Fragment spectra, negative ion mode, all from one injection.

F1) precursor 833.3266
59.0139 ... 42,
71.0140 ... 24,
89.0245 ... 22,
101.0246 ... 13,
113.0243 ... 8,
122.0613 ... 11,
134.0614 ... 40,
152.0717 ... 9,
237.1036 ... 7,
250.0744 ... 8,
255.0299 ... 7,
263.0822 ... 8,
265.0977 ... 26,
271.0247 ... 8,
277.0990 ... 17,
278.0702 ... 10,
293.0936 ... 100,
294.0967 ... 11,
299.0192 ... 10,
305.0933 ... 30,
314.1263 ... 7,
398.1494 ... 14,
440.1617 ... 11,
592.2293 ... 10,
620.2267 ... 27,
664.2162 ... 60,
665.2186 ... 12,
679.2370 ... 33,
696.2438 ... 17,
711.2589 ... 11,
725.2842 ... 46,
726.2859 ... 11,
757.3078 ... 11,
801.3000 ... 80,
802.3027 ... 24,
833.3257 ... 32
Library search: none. No formula scored well. Mass differences fit CH4O to 801.3000. By mass alone: 152.0717 C8H10NO2-, 122.0613 C7H8NO-, 113.0243 C5H5O3-, 101.0246 C4H5O3-, 89.0245 C3H5O3-, 71.0140 C3H3O2-, 59.0139 C2H3O2-. Commonly read as 89.0245 (lactate), though other structures fit. CE 27.5.

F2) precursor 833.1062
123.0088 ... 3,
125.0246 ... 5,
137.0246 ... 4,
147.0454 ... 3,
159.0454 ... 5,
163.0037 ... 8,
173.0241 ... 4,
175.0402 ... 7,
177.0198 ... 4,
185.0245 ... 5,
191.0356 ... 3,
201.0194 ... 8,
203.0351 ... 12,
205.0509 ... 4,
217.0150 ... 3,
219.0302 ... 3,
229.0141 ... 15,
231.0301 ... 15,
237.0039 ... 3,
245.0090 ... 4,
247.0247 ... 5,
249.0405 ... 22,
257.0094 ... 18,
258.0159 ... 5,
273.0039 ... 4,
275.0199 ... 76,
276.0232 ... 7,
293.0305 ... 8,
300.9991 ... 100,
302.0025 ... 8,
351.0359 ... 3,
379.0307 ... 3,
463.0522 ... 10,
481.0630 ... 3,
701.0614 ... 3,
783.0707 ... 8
Likely formula C35H30O24 ([M-H]-, ion C35H29O24-). Likely class: Tannins. (p = 0.84). CE 27.5.
Peak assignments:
783.0707 C34H23O22- (loss of CH6O2)
463.0522 C20H15O13-
293.0305 C13H9O8-
275.0199 C13H7O7-
249.0405 C12H9O6-
247.0247 C12H7O6-
231.0301 C12H7O5-
203.0351 C11H7O4-
175.0402 C10H7O3-
159.0454 C10H7O2-
125.0246 C6H5O3-

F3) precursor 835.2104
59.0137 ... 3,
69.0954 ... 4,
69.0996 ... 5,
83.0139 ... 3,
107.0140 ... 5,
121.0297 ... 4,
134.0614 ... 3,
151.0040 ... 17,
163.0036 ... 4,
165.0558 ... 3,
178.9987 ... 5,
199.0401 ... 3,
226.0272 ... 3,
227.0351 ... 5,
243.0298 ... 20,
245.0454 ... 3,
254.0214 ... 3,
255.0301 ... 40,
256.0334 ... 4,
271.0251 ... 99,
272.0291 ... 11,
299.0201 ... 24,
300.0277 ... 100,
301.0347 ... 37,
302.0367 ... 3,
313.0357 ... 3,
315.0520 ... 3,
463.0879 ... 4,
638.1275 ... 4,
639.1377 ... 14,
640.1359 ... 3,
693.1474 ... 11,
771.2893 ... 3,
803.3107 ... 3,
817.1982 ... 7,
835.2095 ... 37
Best ion formula, uncertain: C41H39O19-. (p = 0.83). CE 27.5.
Peak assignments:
835.2095 precursor
817.1982 C41H37O18- (loss of H2O)
693.1474 C34H29O16-
639.1377 C31H27O15-
463.0879 C21H19O12-
300.0277 C15H8O7-•
243.0298 C13H7O5-
227.0351 C13H7O4-

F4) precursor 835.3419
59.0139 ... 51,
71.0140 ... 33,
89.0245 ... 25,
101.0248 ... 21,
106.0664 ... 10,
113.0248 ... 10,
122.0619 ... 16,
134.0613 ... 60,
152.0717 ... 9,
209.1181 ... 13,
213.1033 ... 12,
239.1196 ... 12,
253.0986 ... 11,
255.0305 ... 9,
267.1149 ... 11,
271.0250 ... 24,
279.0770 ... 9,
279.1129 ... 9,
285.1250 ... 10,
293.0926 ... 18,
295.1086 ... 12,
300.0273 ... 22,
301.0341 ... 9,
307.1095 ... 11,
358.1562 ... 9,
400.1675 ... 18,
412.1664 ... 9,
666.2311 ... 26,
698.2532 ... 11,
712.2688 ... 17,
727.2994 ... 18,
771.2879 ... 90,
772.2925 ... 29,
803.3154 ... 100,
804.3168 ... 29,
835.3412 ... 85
Best ion formula, uncertain: C42H51N4O14-. (p = 0.81). CE 27.5.
Peak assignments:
835.3412 precursor
803.3154 C41H47N4O13- (loss of CH4O)
771.2879 C40H43N4O12- (loss of C2H8O2)
666.2311 C33H36N3O12-
412.1664 C25H22N3O3-
400.1675 C24H22N3O3-
358.1562 C22H20N3O2-
307.1095 C18H15N2O3-
295.1086 C17H15N2O3-
285.1250 C16H17N2O3-
279.0770 C16H11N2O3-
267.1149 C16H15N2O2-
253.0986 C15H13N2O2-
239.1196 C15H15N2O-
213.1033 C13H13N2O-
209.1181 C12H17O3-
152.0717 C8H10NO2-
134.0613 C8H8NO-
122.0619 C7H8NO-
113.0248 C5H5O3-
106.0664 C7H8N-
101.0248 C4H5O3-
89.0245 C3H5O3-
71.0140 C3H3O2-
59.0139 C2H3O2-

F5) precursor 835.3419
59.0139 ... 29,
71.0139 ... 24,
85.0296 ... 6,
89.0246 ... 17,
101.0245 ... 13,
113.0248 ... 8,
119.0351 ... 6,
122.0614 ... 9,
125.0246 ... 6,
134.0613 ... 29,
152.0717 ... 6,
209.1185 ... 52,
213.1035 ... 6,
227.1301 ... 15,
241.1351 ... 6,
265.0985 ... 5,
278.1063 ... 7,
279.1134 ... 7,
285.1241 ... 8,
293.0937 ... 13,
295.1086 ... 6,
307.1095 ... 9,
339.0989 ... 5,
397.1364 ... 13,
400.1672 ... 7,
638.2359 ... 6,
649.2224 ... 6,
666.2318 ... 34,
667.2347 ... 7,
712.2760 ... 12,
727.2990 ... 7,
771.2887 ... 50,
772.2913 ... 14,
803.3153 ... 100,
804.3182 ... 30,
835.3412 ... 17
Best ion formula, uncertain: C42H51N4O14-. (p = 0.81). CE 27.5.
Peak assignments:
835.3412 precursor
803.3153 C41H47N4O13- (loss of CH4O)
771.2887 C40H43N4O12- (loss of C2H8O2)
666.2318 C33H36N3O12-
638.2359 C32H36N3O11-
400.1672 C24H22N3O3-
339.0989 C18H15N2O5-
307.1095 C18H15N2O3-
295.1086 C17H15N2O3-
293.0937 C17H13N2O3-
285.1241 C16H17N2O3-
279.1134 C17H15N2O2-
265.0985 C16H13N2O2-
241.1351 C15H17N2O-
213.1035 C13H13N2O-
209.1185 C12H17O3-
152.0717 C8H10NO2-
134.0613 C8H8NO-
125.0246 C6H5O3-
122.0614 C7H8NO-
119.0351 C4H7O4-
113.0248 C5H5O3-
101.0245 C4H5O3-
89.0246 C3H5O3-
85.0296 C4H5O2-
71.0139 C3H3O2-
59.0139 C2H3O2-

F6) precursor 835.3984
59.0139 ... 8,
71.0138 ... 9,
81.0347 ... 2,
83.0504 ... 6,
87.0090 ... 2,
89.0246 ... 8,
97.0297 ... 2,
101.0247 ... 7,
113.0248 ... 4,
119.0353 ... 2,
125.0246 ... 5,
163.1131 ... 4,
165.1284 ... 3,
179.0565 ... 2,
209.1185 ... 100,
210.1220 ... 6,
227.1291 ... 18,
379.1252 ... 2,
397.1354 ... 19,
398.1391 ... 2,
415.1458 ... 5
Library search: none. No formula scored well. By mass alone: 101.0247 C4H5O3-, 89.0246 C3H5O3-, 83.0504 C5H7O-, 71.0138 C3H3O2-, 59.0139 C2H3O2-. CE 27.5.

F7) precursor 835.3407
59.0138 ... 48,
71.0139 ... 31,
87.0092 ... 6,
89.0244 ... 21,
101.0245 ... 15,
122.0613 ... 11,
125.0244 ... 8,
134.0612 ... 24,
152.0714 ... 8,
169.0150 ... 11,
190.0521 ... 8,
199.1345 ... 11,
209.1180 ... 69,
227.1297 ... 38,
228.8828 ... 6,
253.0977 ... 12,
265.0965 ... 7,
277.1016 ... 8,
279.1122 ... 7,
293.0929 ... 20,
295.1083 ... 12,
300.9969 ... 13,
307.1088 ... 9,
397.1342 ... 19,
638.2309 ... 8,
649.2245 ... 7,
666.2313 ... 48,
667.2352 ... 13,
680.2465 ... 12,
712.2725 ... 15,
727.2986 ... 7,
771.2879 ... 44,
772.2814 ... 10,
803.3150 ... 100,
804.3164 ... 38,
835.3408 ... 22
Best ion formula, uncertain: C42H51N4O14-. (p = 0.81). CE 27.5.
Peak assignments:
835.3408 precursor
803.3150 C41H47N4O13- (loss of CH4O)
771.2879 C40H43N4O12- (loss of C2H8O2)
712.2725 C35H42N3O13-
680.2465 C34H38N3O12-
666.2313 C33H36N3O12-
649.2245 C30H37N2O14-
307.1088 C18H15N2O3-
295.1083 C17H15N2O3-
293.0929 C17H13N2O3-
253.0977 C15H13N2O2-
209.1180 C12H17O3-
199.1345 C11H19O3-
190.0521 C10H8NO3-
169.0150 C7H5O5-
152.0714 C8H10NO2-
134.0612 C8H8NO-
125.0244 C6H5O3-
122.0613 C7H8NO-
101.0245 C4H5O3-
89.0244 C3H5O3-
87.0092 C3H3O3-
71.0139 C3H3O2-
59.0138 C2H3O2-

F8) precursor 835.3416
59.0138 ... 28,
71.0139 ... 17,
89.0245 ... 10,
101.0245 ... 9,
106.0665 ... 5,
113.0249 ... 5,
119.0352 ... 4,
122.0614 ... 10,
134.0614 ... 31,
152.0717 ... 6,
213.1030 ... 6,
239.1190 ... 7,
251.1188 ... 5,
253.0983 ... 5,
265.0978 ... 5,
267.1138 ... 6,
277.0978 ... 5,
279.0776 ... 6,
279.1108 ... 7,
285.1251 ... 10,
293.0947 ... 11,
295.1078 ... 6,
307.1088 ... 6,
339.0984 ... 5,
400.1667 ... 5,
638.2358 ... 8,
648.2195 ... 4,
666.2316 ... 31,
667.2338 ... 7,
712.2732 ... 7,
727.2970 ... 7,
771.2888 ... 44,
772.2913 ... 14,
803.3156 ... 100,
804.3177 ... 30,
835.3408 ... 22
Best ion formula, uncertain: C42H51N4O14-. (p = 0.81). CE 27.5.
Peak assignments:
835.3408 precursor
803.3156 C41H47N4O13- (loss of CH4O)
771.2888 C40H43N4O12- (loss of C2H8O2)
727.2970 C38H47O14-
712.2732 C35H42N3O13-
666.2316 C33H36N3O12-
648.2195 C33H34N3O11-
638.2358 C32H36N3O11-
400.1667 C24H22N3O3-
339.0984 C18H15N2O5-
307.1088 C18H15N2O3-
293.0947 C5H17N4O10-
285.1251 C16H17N2O3-
279.1108 C12H15N4O4-
279.0776 C16H11N2O3-
277.0978 C17H13N2O2-
267.1138 C16H15N2O2-
265.0978 C16H13N2O2-
253.0983 C15H13N2O2-
251.1188 C16H15N2O-
239.1190 C15H15N2O-
213.1030 C13H13N2O-
152.0717 C8H10NO2-
134.0614 C8H8NO-
122.0614 C7H8NO-
119.0352 C4H7O4-
113.0249 C5H5O3-
106.0665 C7H8N-
101.0245 C4H5O3-
89.0245 C3H5O3-
71.0139 C3H3O2-
59.0138 C2H3O2-

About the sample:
Study organism: Persicaria chinensis
MS platform: Q Exactive
Study: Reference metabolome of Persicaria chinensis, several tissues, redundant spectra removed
